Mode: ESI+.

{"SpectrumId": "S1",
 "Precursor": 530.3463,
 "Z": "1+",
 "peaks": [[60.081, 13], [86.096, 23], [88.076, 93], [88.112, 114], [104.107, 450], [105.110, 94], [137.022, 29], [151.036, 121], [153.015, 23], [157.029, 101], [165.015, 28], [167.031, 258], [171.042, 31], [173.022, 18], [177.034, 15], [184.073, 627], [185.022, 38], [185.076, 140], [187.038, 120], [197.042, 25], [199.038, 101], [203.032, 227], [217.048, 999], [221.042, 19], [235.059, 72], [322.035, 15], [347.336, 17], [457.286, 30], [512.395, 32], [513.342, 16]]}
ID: Fragments with one fitting formula: 104.107 C5H14NO+, 88.112 C5H14N+, 88.076 C4H10NO+. Possible markers: 104.107 (choline). Observed at 20.5 min.

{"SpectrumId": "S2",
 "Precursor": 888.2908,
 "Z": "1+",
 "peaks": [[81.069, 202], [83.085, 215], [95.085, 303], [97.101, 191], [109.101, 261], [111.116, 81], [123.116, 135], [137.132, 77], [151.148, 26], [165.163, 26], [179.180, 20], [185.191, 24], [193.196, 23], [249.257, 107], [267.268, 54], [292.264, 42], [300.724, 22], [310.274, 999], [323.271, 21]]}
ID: Fragments with one fitting formula: 137.132 C10H17+, 123.116 C9H15+, 111.116 C8H15+, 109.101 C8H13+, 97.101 C7H13+, 95.085 C7H11+, 83.085 C6H11+, 81.069 C6H9+. Observed at 20.5 min.

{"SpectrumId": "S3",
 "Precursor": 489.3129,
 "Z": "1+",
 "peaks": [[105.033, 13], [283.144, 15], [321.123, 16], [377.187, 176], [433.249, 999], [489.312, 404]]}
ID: Ion C29H46O4P+, likely [M+H]+ of C29H45O4P; structure open. Observed at 20.5 min.
Candidates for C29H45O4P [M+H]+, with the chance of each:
bis(2,4-ditert-butylphenyl) methyl phosphate, COP(=O)(Oc1ccc(C(C)(C)C)cc1C(C)(C)C)Oc1ccc(C(C)(C)C)cc1C(C)(C)C (19%)
something else (81%)
Fragment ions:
377.187: C21H30O4P+ (C8H16 lost)
433.249: C25H38O4P+ (C4H8 lost)
489.312: C29H46O4P+ precursor

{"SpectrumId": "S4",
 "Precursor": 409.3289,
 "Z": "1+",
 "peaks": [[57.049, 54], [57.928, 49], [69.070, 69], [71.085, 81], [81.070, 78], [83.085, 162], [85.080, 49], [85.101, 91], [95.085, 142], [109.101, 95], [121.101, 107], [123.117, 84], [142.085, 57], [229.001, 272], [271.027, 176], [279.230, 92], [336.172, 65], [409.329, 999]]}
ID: Fragments with one fitting formula: 123.117 C9H15+, 121.101 C9H13+, 109.101 C8H13+, 95.085 C7H11+, 85.101 C6H13+, 83.085 C6H11+, 81.070 C6H9+, 71.085 C5H11+, 69.070 C5H9+. Observed at 20.5 min.

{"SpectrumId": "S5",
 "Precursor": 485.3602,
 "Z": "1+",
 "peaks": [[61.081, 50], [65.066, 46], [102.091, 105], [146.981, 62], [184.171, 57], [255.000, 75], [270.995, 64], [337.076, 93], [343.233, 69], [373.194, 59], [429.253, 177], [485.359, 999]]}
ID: The ion is C26H54KO5+. Another ion of the same compound would help confirm this. Observed at 20.5 min.

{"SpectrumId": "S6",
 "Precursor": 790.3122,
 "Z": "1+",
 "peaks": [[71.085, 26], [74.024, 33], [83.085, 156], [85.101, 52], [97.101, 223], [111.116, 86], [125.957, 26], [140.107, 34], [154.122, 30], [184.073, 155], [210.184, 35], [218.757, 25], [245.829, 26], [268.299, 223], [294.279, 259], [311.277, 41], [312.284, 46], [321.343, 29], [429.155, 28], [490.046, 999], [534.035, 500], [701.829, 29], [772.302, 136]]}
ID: Fragments with one fitting formula: 111.116 C8H15+, 97.101 C7H13+, 85.101 C6H13+, 83.085 C6H11+. Observed at 20.5 min.

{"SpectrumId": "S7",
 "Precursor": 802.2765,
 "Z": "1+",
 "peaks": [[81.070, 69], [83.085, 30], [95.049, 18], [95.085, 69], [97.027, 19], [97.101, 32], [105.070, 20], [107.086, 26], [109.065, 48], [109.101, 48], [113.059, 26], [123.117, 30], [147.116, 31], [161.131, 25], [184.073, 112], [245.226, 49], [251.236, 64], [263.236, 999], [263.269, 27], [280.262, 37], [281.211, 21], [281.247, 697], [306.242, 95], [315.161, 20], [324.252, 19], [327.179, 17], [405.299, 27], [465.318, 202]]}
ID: Fragments with one fitting formula: 95.085 C7H11+, 81.070 C6H9+. Observed at 20.5 min.

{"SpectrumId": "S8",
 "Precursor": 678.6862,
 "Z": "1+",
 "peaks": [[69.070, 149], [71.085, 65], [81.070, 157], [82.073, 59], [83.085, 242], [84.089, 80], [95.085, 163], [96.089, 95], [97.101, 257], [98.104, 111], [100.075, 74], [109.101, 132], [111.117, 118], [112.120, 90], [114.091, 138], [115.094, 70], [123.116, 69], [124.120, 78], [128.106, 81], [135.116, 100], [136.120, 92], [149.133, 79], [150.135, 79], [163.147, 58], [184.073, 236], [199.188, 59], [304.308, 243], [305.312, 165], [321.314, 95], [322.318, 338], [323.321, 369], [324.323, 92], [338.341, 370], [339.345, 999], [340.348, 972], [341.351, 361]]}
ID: Fragments with one fitting formula: 149.133 C11H17+, 135.116 C10H15+, 128.106 C7H14NO+, 123.116 C9H15+, 114.091 C6H12NO+, 111.117 C8H15+, 109.101 C8H13+, 100.075 C5H10NO+, 97.101 C7H13+, 95.085 C7H11+, 83.085 C6H11+, 81.070 C6H9+, 71.085 C5H11+, 69.070 C5H9+. Observed at 20.4 min.

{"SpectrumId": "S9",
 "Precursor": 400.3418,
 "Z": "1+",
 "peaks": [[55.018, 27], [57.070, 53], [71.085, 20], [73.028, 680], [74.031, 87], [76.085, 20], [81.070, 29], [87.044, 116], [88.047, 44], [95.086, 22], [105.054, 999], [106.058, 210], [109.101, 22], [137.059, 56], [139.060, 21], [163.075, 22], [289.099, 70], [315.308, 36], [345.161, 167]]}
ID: Ion formula probably C23H46NO4+. A better scan would help confirm this. Observed at 20.5 min.
Fragment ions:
57.070: C4H9+
73.028: C3H5O2+
87.044: C4H7O2+
105.054: C4H9O3+
137.059: C8H9O2+

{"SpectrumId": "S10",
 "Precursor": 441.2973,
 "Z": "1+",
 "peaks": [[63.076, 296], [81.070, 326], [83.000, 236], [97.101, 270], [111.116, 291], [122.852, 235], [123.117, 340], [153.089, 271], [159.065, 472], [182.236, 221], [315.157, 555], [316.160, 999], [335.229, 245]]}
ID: Ion formula probably C26H42NaO4+. Observed at 20.5 min.

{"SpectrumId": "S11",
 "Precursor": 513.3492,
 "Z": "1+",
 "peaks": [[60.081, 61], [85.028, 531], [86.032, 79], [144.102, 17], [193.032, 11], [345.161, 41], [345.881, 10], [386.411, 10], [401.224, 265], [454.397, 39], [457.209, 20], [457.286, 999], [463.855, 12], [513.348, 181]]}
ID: Ion formula probably C32H50O3P+. Observed at 20.5 min.
Candidates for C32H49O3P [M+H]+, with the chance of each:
CC(C)COp1oc2c(C(C)(C)C)cc(C(C)(C)C)cc2c2cc(C(C)(C)C)cc(C(C)(C)C)c2o1 (12%)
CCCCOp1oc2c(C(C)(C)C)cc(C(C)(C)C)cc2c2cc(C(C)(C)C)cc(C(C)(C)C)c2o1 (in silico) (8%)
CC(C)COp1oc2c(CC(C)C)cc(CC(C)C)cc2c2cc(CC(C)C)cc(CC(C)C)c2o1 (4%)
something else (76%)
Fragment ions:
345.161: C20H26O3P+ (C12H24 lost)
401.224: C24H34O3P+ (C8H16 lost)
457.286: C28H42O3P+ (C4H8 lost)
513.348: C32H50O3P+ precursor

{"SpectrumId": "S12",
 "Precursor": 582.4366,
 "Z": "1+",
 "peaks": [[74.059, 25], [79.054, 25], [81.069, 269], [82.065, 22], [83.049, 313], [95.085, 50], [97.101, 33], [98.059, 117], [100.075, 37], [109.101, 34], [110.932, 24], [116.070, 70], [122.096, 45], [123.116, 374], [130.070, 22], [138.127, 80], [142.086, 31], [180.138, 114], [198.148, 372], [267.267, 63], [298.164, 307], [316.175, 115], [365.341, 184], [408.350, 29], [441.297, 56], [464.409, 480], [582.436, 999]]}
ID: Ion formula probably C33H60NO7+. Observed at 20.5 min.
Fragment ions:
74.059: C3H8NO+
79.054: C6H7+
81.069: C6H9+
82.065: C5H8N+
83.049: C5H7O+
95.085: C7H11+
97.101: C7H13+
98.059: C5H8NO+
100.075: C5H10NO+
109.101: C8H13+
116.070: C5H10NO2+
122.096: C8H12N+
123.116: C9H15+
138.127: C9H16N+
142.086: C7H12NO2+
180.138: C11H18NO+
198.148: C11H20NO2+
267.267: C18H35O+
298.164: C15H24NO5+
316.175: C15H26NO6+
365.341: C24H45O2+
464.409: C29H54NO3+ (C4H6O4 lost)
582.436: C33H60NO7+ precursor

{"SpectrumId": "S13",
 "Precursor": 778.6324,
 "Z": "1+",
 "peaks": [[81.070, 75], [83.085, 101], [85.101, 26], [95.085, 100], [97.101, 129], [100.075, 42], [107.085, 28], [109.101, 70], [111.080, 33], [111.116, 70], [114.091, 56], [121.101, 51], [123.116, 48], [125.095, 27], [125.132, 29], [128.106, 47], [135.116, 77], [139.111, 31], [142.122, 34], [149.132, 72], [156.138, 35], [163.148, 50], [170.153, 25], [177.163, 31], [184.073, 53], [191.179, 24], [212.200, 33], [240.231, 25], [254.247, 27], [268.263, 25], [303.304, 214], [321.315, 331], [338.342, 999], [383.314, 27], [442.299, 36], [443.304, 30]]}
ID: Fragments with one fitting formula: 163.148 C12H19+, 149.132 C11H17+, 135.116 C10H15+, 121.101 C9H13+, 114.091 C6H12NO+, 111.116 C8H15+, 109.101 C8H13+, 97.101 C7H13+, 95.085 C7H11+, 83.085 C6H11+, 81.070 C6H9+. Observed at 20.5 min.

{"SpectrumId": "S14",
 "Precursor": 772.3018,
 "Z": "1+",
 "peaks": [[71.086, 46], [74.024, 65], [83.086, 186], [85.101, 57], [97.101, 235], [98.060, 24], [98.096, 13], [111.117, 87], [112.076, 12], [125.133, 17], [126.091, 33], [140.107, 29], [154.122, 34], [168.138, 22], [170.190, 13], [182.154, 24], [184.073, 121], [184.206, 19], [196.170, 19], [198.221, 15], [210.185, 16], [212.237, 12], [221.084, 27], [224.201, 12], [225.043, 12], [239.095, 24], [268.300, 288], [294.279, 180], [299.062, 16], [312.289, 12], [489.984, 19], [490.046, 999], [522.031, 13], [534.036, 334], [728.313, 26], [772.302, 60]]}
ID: Fragments with one fitting formula: 111.117 C8H15+, 97.101 C7H13+, 85.101 C6H13+, 83.086 C6H11+, 74.024 C2H4NO2+. Observed at 20.5 min.

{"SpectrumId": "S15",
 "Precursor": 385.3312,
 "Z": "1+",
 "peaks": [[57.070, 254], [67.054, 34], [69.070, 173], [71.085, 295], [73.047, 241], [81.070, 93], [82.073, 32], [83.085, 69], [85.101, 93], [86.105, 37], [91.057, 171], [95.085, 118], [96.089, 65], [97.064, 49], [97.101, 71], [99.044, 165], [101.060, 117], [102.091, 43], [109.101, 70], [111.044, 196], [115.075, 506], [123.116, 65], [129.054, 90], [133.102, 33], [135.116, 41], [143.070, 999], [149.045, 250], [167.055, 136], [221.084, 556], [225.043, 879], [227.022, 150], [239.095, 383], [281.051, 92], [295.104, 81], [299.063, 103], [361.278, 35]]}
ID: Ion formula probably C23H45O4+. The call may need more than this one scan. Observed at 20.5 min.

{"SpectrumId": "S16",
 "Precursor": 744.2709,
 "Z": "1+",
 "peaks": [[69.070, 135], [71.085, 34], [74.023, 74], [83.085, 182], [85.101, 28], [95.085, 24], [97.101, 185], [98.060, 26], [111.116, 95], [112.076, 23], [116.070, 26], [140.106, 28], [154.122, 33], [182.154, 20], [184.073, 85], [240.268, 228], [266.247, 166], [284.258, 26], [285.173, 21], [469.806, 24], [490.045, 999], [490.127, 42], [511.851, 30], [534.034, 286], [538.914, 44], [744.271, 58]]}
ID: Candidate ion formulas, none certain: C33H46NO18+ 0.90. If C33H46NO18+: peaks explained: 534.034 C18H16NO18+, 490.045 C17H16NO16+, 266.247 C17H32NO+, 240.268 C16H34N+, 111.116 C8H15+, 97.101 C7H13+, 83.085 C6H11+, 69.070 C5H9+. Observed at 20.5 min.

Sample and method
Organism: Homo sapiens
MS platform: Orbitrap Eclipse
Material: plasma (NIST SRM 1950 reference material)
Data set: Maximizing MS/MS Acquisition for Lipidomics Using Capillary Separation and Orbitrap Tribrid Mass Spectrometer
Keywords: lipidomics, nanoLC, tribrid instrument
MassIVE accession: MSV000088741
